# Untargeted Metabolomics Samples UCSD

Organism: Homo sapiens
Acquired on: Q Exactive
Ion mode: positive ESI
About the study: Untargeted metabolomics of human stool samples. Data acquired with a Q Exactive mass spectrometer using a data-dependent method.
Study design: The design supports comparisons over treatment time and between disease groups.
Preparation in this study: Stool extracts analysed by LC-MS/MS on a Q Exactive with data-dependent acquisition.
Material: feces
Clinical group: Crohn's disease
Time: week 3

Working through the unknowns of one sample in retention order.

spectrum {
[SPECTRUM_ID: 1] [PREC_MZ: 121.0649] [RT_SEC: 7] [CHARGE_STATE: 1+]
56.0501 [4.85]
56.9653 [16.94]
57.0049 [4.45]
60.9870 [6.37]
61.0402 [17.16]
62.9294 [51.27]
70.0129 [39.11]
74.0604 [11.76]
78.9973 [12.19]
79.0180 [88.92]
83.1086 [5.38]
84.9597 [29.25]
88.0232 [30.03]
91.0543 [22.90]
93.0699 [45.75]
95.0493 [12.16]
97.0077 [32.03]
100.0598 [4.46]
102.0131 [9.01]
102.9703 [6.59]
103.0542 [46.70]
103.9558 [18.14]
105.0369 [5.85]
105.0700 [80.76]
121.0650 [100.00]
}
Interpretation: Ion formula C8H9O+; adduct and structure open.

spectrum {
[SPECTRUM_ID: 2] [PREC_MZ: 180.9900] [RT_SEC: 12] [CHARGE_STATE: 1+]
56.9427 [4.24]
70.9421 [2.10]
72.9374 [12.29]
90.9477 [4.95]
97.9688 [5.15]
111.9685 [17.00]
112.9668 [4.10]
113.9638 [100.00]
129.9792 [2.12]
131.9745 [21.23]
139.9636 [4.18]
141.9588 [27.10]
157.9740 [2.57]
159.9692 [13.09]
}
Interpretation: Reads as inorganic or metal-containing ion. Confidence 0.80.

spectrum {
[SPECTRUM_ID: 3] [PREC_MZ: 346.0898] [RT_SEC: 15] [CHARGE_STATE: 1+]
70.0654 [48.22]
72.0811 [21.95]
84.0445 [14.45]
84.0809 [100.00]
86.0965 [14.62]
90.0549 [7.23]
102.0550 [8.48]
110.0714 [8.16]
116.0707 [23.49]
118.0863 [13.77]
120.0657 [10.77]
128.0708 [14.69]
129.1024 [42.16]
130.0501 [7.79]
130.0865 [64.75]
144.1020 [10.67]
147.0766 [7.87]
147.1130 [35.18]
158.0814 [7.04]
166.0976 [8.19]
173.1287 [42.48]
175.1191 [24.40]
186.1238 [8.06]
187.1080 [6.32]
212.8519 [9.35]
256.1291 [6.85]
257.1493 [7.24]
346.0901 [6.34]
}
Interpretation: By mass alone: 166.0976 C8H12N3O+, 158.0814 C7H12NO3+, 147.1130 C6H15N2O2+, 147.0766 C5H11N2O3+, 144.1020 C7H14NO2+, 130.0865 C6H12NO2+, 130.0501 C5H8NO3+, 129.1024 C6H13N2O+, 128.0708 C6H10NO2+, 120.0657 C4H10NO3+, 118.0863 C5H12NO2+, 116.0707 C5H10NO2+, 110.0714 C5H8N3+, 102.0550 C4H8NO2+, 90.0549 C3H8NO2+, 86.0965 C5H12N+, 84.0809 C5H10N+, 84.0445 C4H6NO+, 72.0811 C4H10N+, 70.0654 C4H8N+.

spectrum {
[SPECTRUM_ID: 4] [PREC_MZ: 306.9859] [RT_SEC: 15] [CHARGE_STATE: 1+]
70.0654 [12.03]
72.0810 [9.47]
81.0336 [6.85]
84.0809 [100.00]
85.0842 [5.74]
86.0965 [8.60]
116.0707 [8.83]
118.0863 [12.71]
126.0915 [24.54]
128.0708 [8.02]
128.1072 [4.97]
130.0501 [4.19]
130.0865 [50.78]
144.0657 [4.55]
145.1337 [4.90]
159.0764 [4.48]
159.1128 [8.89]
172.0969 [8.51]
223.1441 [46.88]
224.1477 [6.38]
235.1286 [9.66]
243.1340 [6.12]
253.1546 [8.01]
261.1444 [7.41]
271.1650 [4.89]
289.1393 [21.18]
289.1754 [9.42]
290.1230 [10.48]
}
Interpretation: By mass alone: 86.0965 C5H12N+, 84.0809 C5H10N+, 81.0336 C5H5O+, 72.0810 C4H10N+, 70.0654 C4H8N+.

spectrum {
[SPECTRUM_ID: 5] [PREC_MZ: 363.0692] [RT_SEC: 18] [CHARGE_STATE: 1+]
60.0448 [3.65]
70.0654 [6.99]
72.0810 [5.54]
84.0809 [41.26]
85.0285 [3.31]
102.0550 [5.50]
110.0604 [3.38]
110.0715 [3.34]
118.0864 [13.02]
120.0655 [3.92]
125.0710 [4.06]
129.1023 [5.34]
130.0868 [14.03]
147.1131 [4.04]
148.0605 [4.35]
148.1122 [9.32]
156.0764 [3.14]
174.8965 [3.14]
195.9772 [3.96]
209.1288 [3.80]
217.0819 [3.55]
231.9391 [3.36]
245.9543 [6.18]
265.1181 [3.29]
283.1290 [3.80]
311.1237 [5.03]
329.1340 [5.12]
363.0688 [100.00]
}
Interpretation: By mass alone: 156.0764 C6H10N3O2+, 148.1122 C10H14N+, 148.0605 C5H10NO4+, 147.1131 C6H15N2O2+, 130.0868 C6H12NO2+, 129.1023 C6H13N2O+, 125.0710 C6H9N2O+, 120.0655 C4H10NO3+, 118.0864 C5H12NO2+, 110.0715 C5H8N3+, 110.0604 C6H8NO+, 102.0550 C4H8NO2+, 85.0285 C4H5O2+, 84.0809 C5H10N+, 72.0810 C4H10N+, 70.0654 C4H8N+, 60.0448 C2H6NO+.

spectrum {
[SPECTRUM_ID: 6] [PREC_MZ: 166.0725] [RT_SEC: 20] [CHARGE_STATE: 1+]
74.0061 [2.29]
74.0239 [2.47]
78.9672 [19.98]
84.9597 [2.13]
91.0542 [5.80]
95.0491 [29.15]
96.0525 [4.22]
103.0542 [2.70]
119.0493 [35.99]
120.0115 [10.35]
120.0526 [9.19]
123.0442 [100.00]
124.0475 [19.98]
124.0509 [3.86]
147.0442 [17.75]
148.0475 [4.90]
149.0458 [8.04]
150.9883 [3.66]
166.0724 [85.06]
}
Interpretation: Ion formula probably C6H8N5O+.

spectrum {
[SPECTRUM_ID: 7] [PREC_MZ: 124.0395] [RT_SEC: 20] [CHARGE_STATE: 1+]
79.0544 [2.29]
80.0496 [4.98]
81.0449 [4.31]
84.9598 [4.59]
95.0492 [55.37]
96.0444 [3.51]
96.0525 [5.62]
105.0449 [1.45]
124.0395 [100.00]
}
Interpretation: Ion formula probably C6H6NO2+.

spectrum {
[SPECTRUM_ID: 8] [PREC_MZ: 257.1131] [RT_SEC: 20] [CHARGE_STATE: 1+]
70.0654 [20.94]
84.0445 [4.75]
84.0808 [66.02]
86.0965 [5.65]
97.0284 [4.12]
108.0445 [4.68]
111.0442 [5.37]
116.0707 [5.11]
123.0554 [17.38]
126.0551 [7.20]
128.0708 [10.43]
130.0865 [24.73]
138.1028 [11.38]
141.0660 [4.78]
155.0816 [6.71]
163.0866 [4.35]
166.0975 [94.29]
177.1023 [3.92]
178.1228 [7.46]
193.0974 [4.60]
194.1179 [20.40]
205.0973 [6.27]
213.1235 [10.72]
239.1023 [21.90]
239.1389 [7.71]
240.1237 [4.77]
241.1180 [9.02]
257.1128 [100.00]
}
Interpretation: Ion formula probably C11H17N2O5+. This spectrum alone may not be enough to confirm it. Confidence 0.58.
Peaks:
- m/z 257.1128 C11H17N2O5+ (precursor)
- m/z 239.1023 C11H15N2O4+ loss of H2O
- m/z 213.1235 C10H17N2O3+ loss of CO2
- m/z 193.0974 C10H13N2O2+ loss of CH2O2 + H2O
- m/z 177.1023 C10H13N2O+ loss of CH4O4
- m/z 163.0866 C9H11N2O+ loss of C2H6O4
- m/z 155.0816 C7H11N2O2+
- m/z 141.0660 C6H9N2O2+
- m/z 130.0865 C6H12NO2+
- m/z 128.0708 C6H10NO2+
- m/z 126.0551 C6H8NO2+
- m/z 123.0554 C6H7N2O+
- m/z 116.0707 C5H10NO2+
- m/z 111.0442 C6H7O2+
- m/z 108.0445 C6H6NO+
- m/z 97.0284 C5H5O2+
- m/z 86.0965 C5H12N+
- m/z 84.0808 C5H10N+
- m/z 84.0445 C4H6NO+
- m/z 70.0654 C4H8N+
Candidates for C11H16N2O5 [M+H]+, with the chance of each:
- 1-(beta-Ribofuranosyl)-1,4-dihydronicotinamide, NC(=O)C1=CN(C2OC(CO)C(O)C2O)C=CC1, p=0.25
- O=C(NC1OC(CO)C(O)C1O)C1C=NC=CC1, p=0.04
- something else, p=0.71

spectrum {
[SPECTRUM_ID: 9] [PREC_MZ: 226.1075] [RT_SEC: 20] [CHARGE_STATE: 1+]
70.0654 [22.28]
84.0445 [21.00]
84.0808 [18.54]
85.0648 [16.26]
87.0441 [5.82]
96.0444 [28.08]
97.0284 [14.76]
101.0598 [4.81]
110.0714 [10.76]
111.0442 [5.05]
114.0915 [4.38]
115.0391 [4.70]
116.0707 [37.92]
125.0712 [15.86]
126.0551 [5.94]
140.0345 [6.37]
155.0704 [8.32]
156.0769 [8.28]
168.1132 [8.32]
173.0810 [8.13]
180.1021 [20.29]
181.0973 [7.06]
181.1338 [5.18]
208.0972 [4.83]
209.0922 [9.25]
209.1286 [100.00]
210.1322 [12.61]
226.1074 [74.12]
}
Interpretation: C11H16NO4+; most likely C11H15NO4 as [M+H]+. No structure assigned. Confidence 0.79.
Peaks:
- m/z 226.1074 C11H16NO4+ (precursor)
- m/z 208.0972 C11H14NO3+ loss of H2O
- m/z 180.1021 C10H14NO2+ loss of CH2O2
- m/z 173.0810 C8H13O4+ loss of C3H3N
- m/z 155.0704 C8H11O3+ loss of C3H5NO
- m/z 140.0345 C6H6NO3+ loss of C5H10O
- m/z 126.0551 C6H8NO2+
- m/z 116.0707 C5H10NO2+
- m/z 115.0391 C5H7O3+
- m/z 114.0915 C6H12NO+
- m/z 111.0442 C6H7O2+
- m/z 101.0598 C5H9O2+
- m/z 97.0284 C5H5O2+
- m/z 96.0444 C5H6NO+
- m/z 87.0441 C4H7O2+
- m/z 85.0648 C5H9O+
- m/z 84.0808 C5H10N+
- m/z 84.0445 C4H6NO+
- m/z 70.0654 C4H8N+

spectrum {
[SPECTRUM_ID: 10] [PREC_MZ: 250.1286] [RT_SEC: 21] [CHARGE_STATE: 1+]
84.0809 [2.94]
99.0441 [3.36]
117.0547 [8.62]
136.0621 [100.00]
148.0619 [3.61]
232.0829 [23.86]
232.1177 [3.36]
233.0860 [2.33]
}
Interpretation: Ion formula C10H20NO6+; adduct and structure open. A better scan would help confirm this. Much of the strong signal is not assigned to this ion.

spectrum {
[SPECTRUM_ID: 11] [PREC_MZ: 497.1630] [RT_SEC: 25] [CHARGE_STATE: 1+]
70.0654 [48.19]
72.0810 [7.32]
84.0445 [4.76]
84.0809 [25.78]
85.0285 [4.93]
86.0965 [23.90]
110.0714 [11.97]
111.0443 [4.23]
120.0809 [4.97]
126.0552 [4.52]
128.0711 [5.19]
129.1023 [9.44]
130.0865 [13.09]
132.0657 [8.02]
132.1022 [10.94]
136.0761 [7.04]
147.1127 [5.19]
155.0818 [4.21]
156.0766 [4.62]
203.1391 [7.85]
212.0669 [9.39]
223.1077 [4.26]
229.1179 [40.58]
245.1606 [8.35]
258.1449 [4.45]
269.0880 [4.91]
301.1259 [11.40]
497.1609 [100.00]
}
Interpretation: By mass alone: 156.0766 C6H10N3O2+, 155.0818 C7H11N2O2+, 147.1127 C6H15N2O2+, 136.0761 C8H10NO+, 132.1022 C6H14NO2+, 132.0657 C5H10NO3+, 130.0865 C6H12NO2+, 129.1023 C6H13N2O+, 128.0711 C6H10NO2+, 126.0552 C6H8NO2+, 120.0809 C8H10N+, 111.0443 C6H7O2+, 110.0714 C5H8N3+, 86.0965 C5H12N+, 85.0285 C4H5O2+, 84.0809 C5H10N+, 84.0445 C4H6NO+, 72.0810 C4H10N+, 70.0654 C4H8N+.

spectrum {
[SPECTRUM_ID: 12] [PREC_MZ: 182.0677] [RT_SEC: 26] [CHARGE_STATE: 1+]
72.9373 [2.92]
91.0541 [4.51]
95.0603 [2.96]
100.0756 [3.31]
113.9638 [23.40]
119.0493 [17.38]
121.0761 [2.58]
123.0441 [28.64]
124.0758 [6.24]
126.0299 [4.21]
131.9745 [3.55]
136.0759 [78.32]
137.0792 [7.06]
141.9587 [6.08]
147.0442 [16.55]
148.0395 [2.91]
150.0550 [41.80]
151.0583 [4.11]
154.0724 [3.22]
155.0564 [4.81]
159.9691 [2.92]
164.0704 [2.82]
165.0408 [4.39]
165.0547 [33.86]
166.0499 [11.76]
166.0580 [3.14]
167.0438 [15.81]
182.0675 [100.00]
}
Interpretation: C6H8N5O2+; most likely C6H7N5O2 as [M+H]+. No structure assigned.

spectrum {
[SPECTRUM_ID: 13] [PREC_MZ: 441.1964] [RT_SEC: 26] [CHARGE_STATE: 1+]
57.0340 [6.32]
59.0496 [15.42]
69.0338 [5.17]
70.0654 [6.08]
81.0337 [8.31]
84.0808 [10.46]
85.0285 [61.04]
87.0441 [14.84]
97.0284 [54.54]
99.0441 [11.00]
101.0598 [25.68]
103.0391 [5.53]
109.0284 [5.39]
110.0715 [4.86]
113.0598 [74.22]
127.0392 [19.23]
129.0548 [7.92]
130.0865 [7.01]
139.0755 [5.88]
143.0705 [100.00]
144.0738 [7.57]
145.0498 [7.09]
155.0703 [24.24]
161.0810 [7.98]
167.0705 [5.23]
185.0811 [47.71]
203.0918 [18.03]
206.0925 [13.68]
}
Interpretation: By mass alone: 167.0705 C9H11O3+, 161.0810 C7H13O4+, 155.0703 C8H11O3+, 145.0498 C6H9O4+, 143.0705 C7H11O3+, 139.0755 C8H11O2+, 130.0865 C6H12NO2+, 129.0548 C6H9O3+, 127.0392 C6H7O3+, 113.0598 C6H9O2+, 109.0284 C6H5O2+, 103.0391 C4H7O3+, 101.0598 C5H9O2+, 99.0441 C5H7O2+, 97.0284 C5H5O2+, 87.0441 C4H7O2+, 85.0285 C4H5O2+, 84.0808 C5H10N+, 81.0337 C5H5O+, 70.0654 C4H8N+, 69.0338 C4H5O+, 59.0496 C3H7O+, 57.0340 C3H5O+.

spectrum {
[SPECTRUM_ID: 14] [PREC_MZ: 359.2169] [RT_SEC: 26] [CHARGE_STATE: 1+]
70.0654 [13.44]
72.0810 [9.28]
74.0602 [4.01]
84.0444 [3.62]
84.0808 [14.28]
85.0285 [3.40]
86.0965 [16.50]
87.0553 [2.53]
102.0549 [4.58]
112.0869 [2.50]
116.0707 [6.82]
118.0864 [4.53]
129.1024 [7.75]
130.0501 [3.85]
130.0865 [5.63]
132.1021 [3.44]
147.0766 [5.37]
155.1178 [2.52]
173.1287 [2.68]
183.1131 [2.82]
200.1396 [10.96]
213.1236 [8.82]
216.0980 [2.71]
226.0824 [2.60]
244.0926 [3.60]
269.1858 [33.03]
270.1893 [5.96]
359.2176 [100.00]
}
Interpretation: By mass alone: 173.1287 C8H17N2O2+, 155.1178 C8H15N2O+, 147.0766 C5H11N2O3+, 132.1021 C6H14NO2+, 130.0865 C6H12NO2+, 130.0501 C5H8NO3+, 129.1024 C6H13N2O+, 118.0864 C5H12NO2+, 116.0707 C5H10NO2+, 112.0869 C5H10N3+, 102.0549 C4H8NO2+, 87.0553 C3H7N2O+, 86.0965 C5H12N+, 85.0285 C4H5O2+, 84.0808 C5H10N+, 84.0444 C4H6NO+, 74.0602 C3H8NO+, 72.0810 C4H10N+, 70.0654 C4H8N+. Formula candidates: C17H31N2O6+ (score 0.11, explains 86%).

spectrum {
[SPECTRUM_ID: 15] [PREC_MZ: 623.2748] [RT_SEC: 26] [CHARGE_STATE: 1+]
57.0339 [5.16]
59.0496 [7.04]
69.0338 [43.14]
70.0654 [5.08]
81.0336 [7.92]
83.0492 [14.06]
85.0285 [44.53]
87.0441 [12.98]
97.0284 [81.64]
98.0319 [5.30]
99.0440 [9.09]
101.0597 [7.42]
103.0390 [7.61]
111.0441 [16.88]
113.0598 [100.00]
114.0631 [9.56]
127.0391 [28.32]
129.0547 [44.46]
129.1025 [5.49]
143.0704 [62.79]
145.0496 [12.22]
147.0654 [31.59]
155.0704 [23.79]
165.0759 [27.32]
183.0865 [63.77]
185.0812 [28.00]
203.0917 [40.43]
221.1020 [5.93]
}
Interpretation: By mass alone: 165.0759 C6H13O5+, 155.0704 C8H11O3+, 147.0654 C6H11O4+, 145.0496 C6H9O4+, 143.0704 C7H11O3+, 129.1025 C6H13N2O+, 129.0547 C6H9O3+, 127.0391 C6H7O3+, 113.0598 C6H9O2+, 111.0441 C6H7O2+, 103.0390 C4H7O3+, 101.0597 C5H9O2+, 99.0440 C5H7O2+, 97.0284 C5H5O2+, 87.0441 C4H7O2+, 85.0285 C4H5O2+, 83.0492 C5H7O+, 81.0336 C5H5O+, 70.0654 C4H8N+, 69.0338 C4H5O+, 59.0496 C3H7O+, 57.0339 C3H5O+. Formula candidates: C24H47O18+ (score 0.40, explains 97%); C37H39N2O7+ (score 0.16, explains 97%).

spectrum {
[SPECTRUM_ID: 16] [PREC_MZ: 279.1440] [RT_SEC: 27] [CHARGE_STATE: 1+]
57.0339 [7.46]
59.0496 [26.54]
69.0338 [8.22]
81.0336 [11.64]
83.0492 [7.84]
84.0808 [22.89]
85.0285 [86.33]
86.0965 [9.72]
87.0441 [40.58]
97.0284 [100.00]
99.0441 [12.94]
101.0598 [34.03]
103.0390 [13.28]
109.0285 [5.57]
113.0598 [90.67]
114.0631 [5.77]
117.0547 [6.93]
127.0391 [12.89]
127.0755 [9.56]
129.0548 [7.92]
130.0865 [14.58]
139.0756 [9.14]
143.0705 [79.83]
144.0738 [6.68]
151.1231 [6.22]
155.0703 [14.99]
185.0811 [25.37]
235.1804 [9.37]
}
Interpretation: By mass alone: 151.1231 C9H15N2+, 143.0705 C7H11O3+, 130.0865 C6H12NO2+, 129.0548 C6H9O3+, 127.0755 C7H11O2+, 117.0547 C5H9O3+, 113.0598 C6H9O2+, 103.0390 C4H7O3+, 101.0598 C5H9O2+, 99.0441 C5H7O2+, 87.0441 C4H7O2+, 86.0965 C5H12N+, 85.0285 C4H5O2+, 84.0808 C5H10N+, 83.0492 C5H7O+, 69.0338 C4H5O+, 59.0496 C3H7O+, 57.0339 C3H5O+.

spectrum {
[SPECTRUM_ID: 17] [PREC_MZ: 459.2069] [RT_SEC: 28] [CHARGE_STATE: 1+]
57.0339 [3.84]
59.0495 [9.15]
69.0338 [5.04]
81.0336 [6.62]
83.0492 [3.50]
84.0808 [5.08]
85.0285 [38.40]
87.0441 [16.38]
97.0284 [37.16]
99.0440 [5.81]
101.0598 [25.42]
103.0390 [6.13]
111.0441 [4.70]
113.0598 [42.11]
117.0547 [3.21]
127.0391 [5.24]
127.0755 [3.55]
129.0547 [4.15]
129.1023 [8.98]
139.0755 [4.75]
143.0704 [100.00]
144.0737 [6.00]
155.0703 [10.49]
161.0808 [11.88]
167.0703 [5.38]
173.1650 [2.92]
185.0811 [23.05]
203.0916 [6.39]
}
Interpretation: Ion formula probably C18H35O13+. Confidence 0.57.
Peaks:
- m/z 203.0916 C9H15O5+
- m/z 185.0811 C9H13O4+
- m/z 167.0703 C9H11O3+
- m/z 161.0808 C7H13O4+
- m/z 155.0703 C8H11O3+
- m/z 143.0704 C7H11O3+
- m/z 139.0755 C8H11O2+
- m/z 129.0547 C6H9O3+
- m/z 127.0391 C6H7O3+
- m/z 113.0598 C6H9O2+
- m/z 111.0441 C6H7O2+
- m/z 103.0390 C4H7O3+
- m/z 101.0598 C5H9O2+
- m/z 99.0440 C5H7O2+
- m/z 97.0284 C5H5O2+
- m/z 87.0441 C4H7O2+
- m/z 85.0285 C4H5O2+
- m/z 81.0336 C5H5O+
- m/z 69.0338 C4H5O+
- m/z 59.0495 C3H7O+

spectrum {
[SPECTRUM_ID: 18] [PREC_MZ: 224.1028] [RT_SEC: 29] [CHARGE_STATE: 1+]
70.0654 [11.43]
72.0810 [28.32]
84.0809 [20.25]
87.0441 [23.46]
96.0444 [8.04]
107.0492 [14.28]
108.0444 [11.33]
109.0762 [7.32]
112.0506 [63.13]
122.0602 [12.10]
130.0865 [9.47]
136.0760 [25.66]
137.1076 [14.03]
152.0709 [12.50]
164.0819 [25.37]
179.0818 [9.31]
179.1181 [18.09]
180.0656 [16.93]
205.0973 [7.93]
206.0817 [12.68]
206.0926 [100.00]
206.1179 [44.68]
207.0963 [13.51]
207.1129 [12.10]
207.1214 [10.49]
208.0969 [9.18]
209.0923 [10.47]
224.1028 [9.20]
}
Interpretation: C10H14N3O3+; most likely C10H13N3O3 as [M+H]+. No structure assigned. Confidence 0.78.
Peaks:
- m/z 224.1028 C10H14N3O3+ (precursor)
- m/z 206.0926 C10H12N3O2+ loss of H2O
- m/z 180.0656 C9H10NO3+ loss of CH4N2
- m/z 179.0818 C9H11N2O2+ loss of CH3NO
- m/z 164.0819 C8H10N3O+ loss of C2H4O2
- m/z 152.0709 C8H10NO2+ loss of C2H4N2O
- m/z 137.1076 C8H13N2+ loss of C2HNO3
- m/z 136.0760 C8H10NO+ loss of C2H4N2O2
- m/z 130.0865 C6H12NO2+ loss of C4H2N2O
- m/z 122.0602 C7H8NO+
- m/z 112.0506 C4H6N3O+
- m/z 109.0762 C6H9N2+
- m/z 108.0444 C6H6NO+
- m/z 107.0492 C7H7O+
- m/z 96.0444 C5H6NO+
- m/z 87.0441 C4H7O2+
- m/z 84.0809 C5H10N+
- m/z 72.0810 C4H10N+
- m/z 70.0654 C4H8N+

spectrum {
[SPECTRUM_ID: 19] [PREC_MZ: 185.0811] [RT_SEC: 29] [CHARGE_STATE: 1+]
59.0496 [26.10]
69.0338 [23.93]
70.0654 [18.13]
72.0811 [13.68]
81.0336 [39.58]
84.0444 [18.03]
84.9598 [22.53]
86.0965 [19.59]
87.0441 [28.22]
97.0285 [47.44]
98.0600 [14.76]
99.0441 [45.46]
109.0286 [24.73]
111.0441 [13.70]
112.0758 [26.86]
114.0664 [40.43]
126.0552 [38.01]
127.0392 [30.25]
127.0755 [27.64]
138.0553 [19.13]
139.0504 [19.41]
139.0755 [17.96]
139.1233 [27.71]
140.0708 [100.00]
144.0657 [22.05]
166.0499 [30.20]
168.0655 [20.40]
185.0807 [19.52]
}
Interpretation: Mass differences fit CH2O2 to 139.0755. By mass alone: 144.0657 C6H10NO3+, 140.0708 C7H10NO2+, 139.0755 C8H11O2+, 139.0504 C6H7N2O2+, 138.0553 C7H8NO2+, 127.0755 C7H11O2+, 127.0392 C6H7O3+, 126.0552 C6H8NO2+, 114.0664 C4H8N3O+, 112.0758 C6H10NO+, 111.0441 C6H7O2+, 109.0286 C6H5O2+, 99.0441 C5H7O2+, 97.0285 C5H5O2+, 87.0441 C4H7O2+, 81.0336 C5H5O+, 69.0338 C4H5O+, 59.0496 C3H7O+.
